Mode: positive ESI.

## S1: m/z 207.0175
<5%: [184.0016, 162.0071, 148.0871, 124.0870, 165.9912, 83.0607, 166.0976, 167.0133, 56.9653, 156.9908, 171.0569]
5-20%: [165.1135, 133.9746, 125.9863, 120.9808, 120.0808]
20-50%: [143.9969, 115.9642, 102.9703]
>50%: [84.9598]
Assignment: Reads as inorganic or metal-containing ion. RT = 446 s

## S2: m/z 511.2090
<5%: [158.9630, 109.1014 [C8H13+], 145.0857 [C7H13O3+], 95.0854 [C7H11+], 155.0110, 207.0069, 129.8451, 135.0742, 152.0726, 69.0698 [C5H9+], 131.9619]
5-20%: [90.9768, 339.2894]
20-50%: [142.0266 [C6H6O4+•]]
>50%: [511.2088 [precursor]]
Assignment: Tentative composition C30H32NaO6+. A better scan would help confirm this. RT = 446 s

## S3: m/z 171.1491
<5%: [124.9739, 89.9400, 55.0548 [C4H7+ loss of C5H12N2O], 130.0862, 147.9900, 72.0811 [C4H10N+ loss of C5H9NO], 155.9583, 137.9714, 128.8367]
5-20%: [130.9664, 83.0857 [C6H11+ loss of C3H8N2O], 130.0502, 106.9631, 130.0613, 125.9614, 84.0445 [C4H6NO+ loss of C5H13N], 107.9504]
20-50%: [100.1119 [C6H14N+ loss of C3H5NO], 148.9771]
>50%: [171.1494 [precursor], 89.0709 [C3H9N2O+ loss of C6H10], 88.9526, 72.0446 [C3H6NO+ loss of C6H13N]]
Assignment: Ion C9H19N2O+, likely [M+H]+ of C9H18N2O; structure open. RT = 448 s.
Ranked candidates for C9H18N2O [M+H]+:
- 3-Cyclohexyl-1,1-dimethylurea, CN(C)C(=O)NC1CCCCC1: 32%
- 1-Cyclohexyl-3-ethylurea, CCNC(=O)NC1CCCCC1: 4%
- other: 64%
